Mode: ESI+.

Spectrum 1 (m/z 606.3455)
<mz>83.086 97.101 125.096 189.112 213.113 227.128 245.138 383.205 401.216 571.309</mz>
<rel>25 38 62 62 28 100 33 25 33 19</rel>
<assignment>"C6H11+" "C7H13+" "" "C9H17O4+" "C11H17O4+" "C12H19O4+" "C12H21O5+" "" "C20H33O8+" "C29H47O11+ (H2O + NH3 lost)"</assignment>
Call: Best ion formula, uncertain: C29H52NO12+. Elutes at 5.1 min.

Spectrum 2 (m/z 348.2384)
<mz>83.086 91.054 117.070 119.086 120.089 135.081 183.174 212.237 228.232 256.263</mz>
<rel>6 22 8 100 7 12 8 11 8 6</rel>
<assignment>"C6H11+" "C7H7+" "C9H9+" "C9H11+" "" "" "C12H23O+" "C14H30N+" "C14H30NO+" ""</assignment>
Call: Best ion formula, uncertain: C17H34NO6+. This scan alone may not settle the call. Elutes at 5.2 min.

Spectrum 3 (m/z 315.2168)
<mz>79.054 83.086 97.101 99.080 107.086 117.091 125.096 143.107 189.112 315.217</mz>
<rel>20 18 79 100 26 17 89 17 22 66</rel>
<assignment>"C6H7+" "C6H11+" "C7H13+" "C6H11O+" "C8H11+" "C6H13O2+" "" "C8H15O2+" "C9H17O4+" "precursor"</assignment>
Call: Best ion formula, uncertain: C17H31O5+. Elutes at 5.1 min.

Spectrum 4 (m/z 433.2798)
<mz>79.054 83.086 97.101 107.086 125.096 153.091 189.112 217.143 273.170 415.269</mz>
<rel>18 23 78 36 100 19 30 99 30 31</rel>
<assignment>"C6H7+" "C6H11+" "C7H13+" "C8H11+" "" "C9H13O2+" "C9H17O4+" "C11H21O4+" "C14H25O5+" "C22H39O7+ (H2O lost)"</assignment>
Call: Best ion formula, uncertain: C22H41O8+. Elutes at 5.0 min.

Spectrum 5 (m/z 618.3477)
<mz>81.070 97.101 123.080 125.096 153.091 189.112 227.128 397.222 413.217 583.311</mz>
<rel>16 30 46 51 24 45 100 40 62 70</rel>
<assignment>"C6H9+" "C7H13+" "C8H11O+" "" "C9H13O2+" "C9H17O4+" "C12H19O4+" "C21H33O7+" "C21H33O8+" "C30H47O11+ (H2O + NH3 lost)"</assignment>
Call: Best ion formula, uncertain: C30H52NO12+. This ion alone may not settle the call. Elutes at 5.1 min.

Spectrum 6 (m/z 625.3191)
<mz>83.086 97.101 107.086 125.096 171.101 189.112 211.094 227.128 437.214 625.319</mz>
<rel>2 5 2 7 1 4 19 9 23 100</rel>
<assignment>"C6H11+" "C7H13+" "C8H11+" "" "C9H15O3+" "C9H17O4+" "C9H16NaO4+" "C12H19O4+" "C21H34NaO8+" "precursor"</assignment>
Call: Best ion formula, uncertain: C30H50NaO12+. Elutes at 5.2 min.

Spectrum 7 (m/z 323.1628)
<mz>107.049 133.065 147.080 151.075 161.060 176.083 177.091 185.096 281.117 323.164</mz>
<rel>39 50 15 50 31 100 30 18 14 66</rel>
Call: Neutral losses: C3H6 to 281.117. By mass alone: 107.049 C7H7O+. Candidate ion formulas, none certain: C21H23O3+ (100% of fragment height). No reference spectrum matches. Elutes at 5.3 min.

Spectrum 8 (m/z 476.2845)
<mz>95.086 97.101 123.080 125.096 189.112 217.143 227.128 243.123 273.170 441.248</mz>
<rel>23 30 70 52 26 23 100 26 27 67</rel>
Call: Neutral losses: H2O + NH3 to 441.248. Candidate ion formulas, none certain: C23H42NO9+ (100% of fragment height). If right, neutral C23H38O9, [M+NH4]+. Under C23H42NO9+: assigned ions: 441.248 C23H37O8+, 273.170 C14H25O5+, 243.123 C12H19O5+, 227.128 C12H19O4+, 217.143 C11H21O4+, 189.112 C9H17O4+, 123.080 C8H11O+, 97.101 C7H13+, 95.086 C7H11+. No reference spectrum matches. Elutes at 5.1 min.

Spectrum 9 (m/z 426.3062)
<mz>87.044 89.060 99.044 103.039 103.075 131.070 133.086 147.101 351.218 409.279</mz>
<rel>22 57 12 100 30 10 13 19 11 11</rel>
<assignment>"C4H7O2+" "C4H9O2+" "C5H7O2+" "C4H7O3+" "C5H11O2+" "C6H11O3+" "C6H13O3+" "C7H15O3+" "" "C20H41O8+ (NH3 lost)"</assignment>
Call: Tentatively CCCCCCCCOCCOCCOCCOCCOCCOCC(=O)O or a related isomer (C20H40O8, [M+NH4]+). Elutes at 5.2 min.
Chance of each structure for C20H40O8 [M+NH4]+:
CCCCCCCCOCCOCCOCCOCCOCCOCC(=O)O: 26%
other: 74%

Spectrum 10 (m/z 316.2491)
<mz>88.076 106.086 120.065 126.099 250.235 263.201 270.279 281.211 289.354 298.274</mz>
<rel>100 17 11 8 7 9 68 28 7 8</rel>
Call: By mass alone: 120.065 C4H10NO3+, 106.086 C4H12NO2+, 88.076 C4H10NO+. Formula: undetermined. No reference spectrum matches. Elutes at 5.3 min.

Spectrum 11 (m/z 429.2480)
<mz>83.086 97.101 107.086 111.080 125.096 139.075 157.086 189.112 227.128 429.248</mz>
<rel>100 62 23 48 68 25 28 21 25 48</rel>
<assignment>"C6H11+" "C7H13+" "C8H11+" "C7H11O+" "" "C8H11O2+" "C8H13O3+" "C9H17O4+" "C12H19O4+" "precursor"</assignment>
Call: Best ion formula, uncertain: C22H37O8+. Elutes at 5.0 min.

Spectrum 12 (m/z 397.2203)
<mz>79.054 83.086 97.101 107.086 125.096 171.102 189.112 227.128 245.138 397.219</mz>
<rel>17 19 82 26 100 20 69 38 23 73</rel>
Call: By mass alone: 171.102 C9H15O3+, 107.086 C8H11+, 97.101 C7H13+, 83.086 C6H11+, 79.054 C6H7+. Candidate ion formulas, none certain: C19H34NaO7+ (96% of fragment height). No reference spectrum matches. Elutes at 5.2 min.

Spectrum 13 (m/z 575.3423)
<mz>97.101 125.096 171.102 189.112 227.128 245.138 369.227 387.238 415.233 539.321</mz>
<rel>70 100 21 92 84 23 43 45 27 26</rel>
<assignment>"C7H13+" "" "C9H15O3+" "C9H17O4+" "C12H19O4+" "C12H21O5+" "C20H33O6+" "C20H35O7+" "C21H35O8+" "C29H47O9+ (2 H2O lost)"</assignment>
Call: Best ion formula, uncertain: C29H51O11+. Elutes at 5.1 min.

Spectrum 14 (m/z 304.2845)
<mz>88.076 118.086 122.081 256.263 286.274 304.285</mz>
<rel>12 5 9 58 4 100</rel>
<assignment>"C4H10NO+" "C5H12NO2+" "C4H12NO3+" "C16H34NO+ (CH4O2 lost)" "C17H36NO2+ (H2O lost)" "precursor"</assignment>
Call: Tentatively N,N-bis(2-hydroxyethyl)tridecan-1-amine oxide, CCCCCCCCCCCCC[N+]([O-])(CCO)CCO or a related isomer (C17H37NO3, [M+H]+). Elutes at 5.1 min.
Chance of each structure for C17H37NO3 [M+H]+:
N,N-bis(2-hydroxyethyl)tridecan-1-amine oxide, CCCCCCCCCCCCC[N+]([O-])(CCO)CCO: 67%
other: 33%

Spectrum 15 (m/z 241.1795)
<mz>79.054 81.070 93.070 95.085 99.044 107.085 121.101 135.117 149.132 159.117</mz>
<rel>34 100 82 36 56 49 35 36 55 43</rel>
<assignment>"C6H7+" "C6H9+" "C7H9+" "C7H11+" "C5H7O2+" "C8H11+" "C9H13+" "C10H15+" "C11H17+ (C3H8O3 lost)" "C12H15+ (C2H10O3 lost)"</assignment>
Call: Tentatively the lipid FA 12:2;O ethyl ester (C14H24O3, [M+H]+). Elutes at 5.1 min.

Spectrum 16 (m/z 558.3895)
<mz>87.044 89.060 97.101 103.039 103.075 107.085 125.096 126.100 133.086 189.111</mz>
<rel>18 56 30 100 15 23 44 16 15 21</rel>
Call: By mass alone: 133.086 C6H13O3+, 107.085 C8H11+, 103.075 C5H11O2+, 103.039 C4H7O3+, 97.101 C7H13+, 89.060 C4H9O2+, 87.044 C4H7O2+. Commonly read as 133.086 (polyethylene glycol unit), 89.060 (polyethylene glycol unit), though other structures fit. Formula: undetermined. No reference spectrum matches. Elutes at 5.3 min.

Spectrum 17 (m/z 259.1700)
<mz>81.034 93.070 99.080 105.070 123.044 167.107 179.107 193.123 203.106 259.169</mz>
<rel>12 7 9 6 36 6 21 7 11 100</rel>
<assignment>"C5H5O+" "C7H9+" "C6H11O+" "C8H9+" "C7H7O2+" "C10H15O2+ (C7H8 lost)" "C11H15O2+ (C6H8 lost)" "C12H17O2+ (C5H6 lost)" "C13H15O2+ (C4H8 lost)" "precursor"</assignment>
Call: Best ion formula, uncertain: C17H23O2+. Elutes at 5.3 min.

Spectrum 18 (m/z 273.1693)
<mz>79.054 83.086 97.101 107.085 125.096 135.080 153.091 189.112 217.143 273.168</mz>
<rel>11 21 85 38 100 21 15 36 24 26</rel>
<assignment>"C6H7+" "C6H11+" "C7H13+" "C8H11+" "" "" "C9H13O2+" "C9H17O4+ (C5H8O lost)" "C11H21O4+ (C3H4O lost)" "precursor"</assignment>
Call: Likely formula C14H24O5 ([M+H]+, ion C14H25O5+). Elutes at 5.0 min.

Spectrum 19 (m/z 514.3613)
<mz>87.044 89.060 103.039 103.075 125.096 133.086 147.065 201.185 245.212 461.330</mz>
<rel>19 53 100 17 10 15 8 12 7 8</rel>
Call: By mass alone: 133.086 C6H13O3+, 103.075 C5H11O2+, 103.039 C4H7O3+, 89.060 C4H9O2+, 87.044 C4H7O2+. Commonly read as 133.086 (polyethylene glycol unit), 89.060 (polyethylene glycol unit), though other structures fit. Formula: undetermined. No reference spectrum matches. Elutes at 5.2 min.

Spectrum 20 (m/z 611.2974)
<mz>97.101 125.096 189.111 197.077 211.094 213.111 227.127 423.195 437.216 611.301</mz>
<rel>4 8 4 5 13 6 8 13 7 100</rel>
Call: By mass alone: 97.101 C7H13+. Formula: undetermined. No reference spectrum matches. Elutes at 5.1 min.

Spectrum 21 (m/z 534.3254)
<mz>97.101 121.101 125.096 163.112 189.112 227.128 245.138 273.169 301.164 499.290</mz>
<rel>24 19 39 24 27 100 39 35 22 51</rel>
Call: By mass alone: 163.112 C11H15O+, 121.101 C9H13+, 97.101 C7H13+. Candidate ion formulas, none certain: C26H48NO10+ (97% of fragment height). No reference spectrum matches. Elutes at 5.1 min.

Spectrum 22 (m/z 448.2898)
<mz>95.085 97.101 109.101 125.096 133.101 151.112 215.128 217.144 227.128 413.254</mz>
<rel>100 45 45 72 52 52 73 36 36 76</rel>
<assignment>"C7H11+" "C7H13+" "C8H13+" "" "C10H13+" "C10H15O+" "C11H19O4+" "C11H21O4+" "C12H19O4+" "C22H37O7+ (H2O + NH3 lost)"</assignment>
Call: Best ion formula, uncertain: C22H42NO8+. Elutes at 5.3 min.

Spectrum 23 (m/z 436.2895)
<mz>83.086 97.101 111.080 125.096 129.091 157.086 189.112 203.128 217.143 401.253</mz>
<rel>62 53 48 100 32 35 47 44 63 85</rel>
<assignment>"C6H11+" "C7H13+" "C7H11O+" "" "C7H13O2+" "C8H13O3+" "C9H17O4+" "C10H19O4+" "C11H21O4+" "C21H37O7+ (H2O + NH3 lost)"</assignment>
Call: Best ion formula, uncertain: C21H42NO8+. Elutes at 5.1 min.

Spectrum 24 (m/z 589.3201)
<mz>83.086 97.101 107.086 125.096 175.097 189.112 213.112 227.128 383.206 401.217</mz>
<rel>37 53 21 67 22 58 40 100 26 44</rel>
<assignment>"C6H11+" "C7H13+" "C8H11+" "" "C8H15O4+" "C9H17O4+" "C11H17O4+" "C12H19O4+" "C20H31O7+" "C20H33O8+"</assignment>
Call: Best ion formula, uncertain: C29H49O12+. Elutes at 5.0 min.

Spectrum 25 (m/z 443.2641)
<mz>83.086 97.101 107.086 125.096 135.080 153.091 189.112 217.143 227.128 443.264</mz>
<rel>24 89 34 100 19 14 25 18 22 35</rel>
<assignment>"C6H11+" "C7H13+" "C8H11+" "" "" "C9H13O2+" "C9H17O4+" "C11H21O4+" "C12H19O4+" "precursor"</assignment>
Call: Best ion formula, uncertain: C23H39O8+. Elutes at 5.1 min.

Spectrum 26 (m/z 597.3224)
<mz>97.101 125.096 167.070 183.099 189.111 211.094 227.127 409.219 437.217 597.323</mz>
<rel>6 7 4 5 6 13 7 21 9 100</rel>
<assignment>"C7H13+" "" "C9H11O3+" "C8H16NaO3+" "C9H17O4+" "C9H16NaO4+" "C12H19O4+" "C20H34NaO7+" "" "precursor"</assignment>
Call: Best ion formula, uncertain: C29H50NaO11+. Elutes at 5.1 min.

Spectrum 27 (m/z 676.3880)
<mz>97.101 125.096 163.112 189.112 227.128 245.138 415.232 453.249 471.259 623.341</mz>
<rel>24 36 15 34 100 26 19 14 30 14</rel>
<assignment>"C7H13+" "" "C11H15O+" "C9H17O4+" "C12H19O4+" "C12H21O5+" "C21H35O8+" "C24H37O8+" "C24H39O9+" "C33H51O11+ (2 H2O + NH3 lost)"</assignment>
Call: Best ion formula, uncertain: C33H58NO13+. This ion alone may not settle the call. Elutes at 5.2 min.

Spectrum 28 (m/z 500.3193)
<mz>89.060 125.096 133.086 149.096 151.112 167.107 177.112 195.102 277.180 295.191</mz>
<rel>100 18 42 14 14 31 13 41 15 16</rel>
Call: By mass alone: 151.112 C10H15O+, 149.096 C10H13O+, 133.086 C6H13O3+, 89.060 C4H9O2+. Commonly read as 133.086 (polyethylene glycol unit), 89.060 (polyethylene glycol unit), though other structures fit. Formula: undetermined. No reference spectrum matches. Elutes at 5.2 min.

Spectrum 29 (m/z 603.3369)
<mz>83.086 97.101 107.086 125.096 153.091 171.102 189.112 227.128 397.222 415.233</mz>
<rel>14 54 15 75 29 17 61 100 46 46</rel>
<assignment>"C6H11+" "C7H13+" "C8H11+" "" "C9H13O2+" "C9H15O3+" "C9H17O4+" "C12H19O4+" "C21H33O7+" "C21H35O8+"</assignment>
Call: Best ion formula, uncertain: C30H51O12+. Elutes at 5.2 min.

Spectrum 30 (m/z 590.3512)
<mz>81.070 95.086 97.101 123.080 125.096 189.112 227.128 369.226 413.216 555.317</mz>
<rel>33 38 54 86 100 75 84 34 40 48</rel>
<assignment>"C6H9+" "C7H11+" "C7H13+" "C8H11O+" "" "C9H17O4+" "C12H19O4+" "C20H33O6+" "C21H33O8+" "C29H47O10+ (H2O + NH3 lost)"</assignment>
Call: Best ion formula, uncertain: C29H52NO11+. Elutes at 5.0 min.

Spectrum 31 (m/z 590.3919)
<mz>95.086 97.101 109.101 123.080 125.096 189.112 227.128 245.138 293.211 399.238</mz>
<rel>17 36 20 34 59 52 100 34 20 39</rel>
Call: By mass alone: 123.080 C8H11O+, 109.101 C8H13+, 97.101 C7H13+, 95.086 C7H11+. Candidate ion formulas, none certain: C30H56NO10+ (96% of fragment height). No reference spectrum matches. Elutes at 5.2 min.

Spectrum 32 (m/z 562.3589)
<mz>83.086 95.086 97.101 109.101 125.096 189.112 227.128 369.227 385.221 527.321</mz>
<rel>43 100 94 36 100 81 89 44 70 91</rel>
<assignment>"C6H11+" "C7H11+" "C7H13+" "C8H13+" "" "C9H17O4+" "C12H19O4+" "C20H33O6+" "C20H33O7+" "C28H47O9+ (H2O + NH3 lost)"</assignment>
Call: Best ion formula, uncertain: C28H52NO10+. Elutes at 5.3 min.

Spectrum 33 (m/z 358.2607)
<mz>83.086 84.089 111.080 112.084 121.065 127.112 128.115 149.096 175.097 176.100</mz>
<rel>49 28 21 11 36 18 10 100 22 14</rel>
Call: By mass alone: 149.096 C10H13O+, 127.112 C8H15O+, 121.065 C8H9O+, 111.080 C7H11O+, 83.086 C6H11+. Formula: undetermined. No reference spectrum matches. Elutes at 5.3 min.

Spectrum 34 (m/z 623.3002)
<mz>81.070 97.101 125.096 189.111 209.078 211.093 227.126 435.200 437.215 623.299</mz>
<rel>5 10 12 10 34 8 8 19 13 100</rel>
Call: By mass alone: 97.101 C7H13+, 81.070 C6H9+. Formula: undetermined. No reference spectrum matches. Elutes at 5.1 min.

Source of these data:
Study organism: Homo sapiens
MS platform: Q Exactive
Setting: house
Material: surface swab
Extract: ethanol
Title: Homechem LCMS data
Accession: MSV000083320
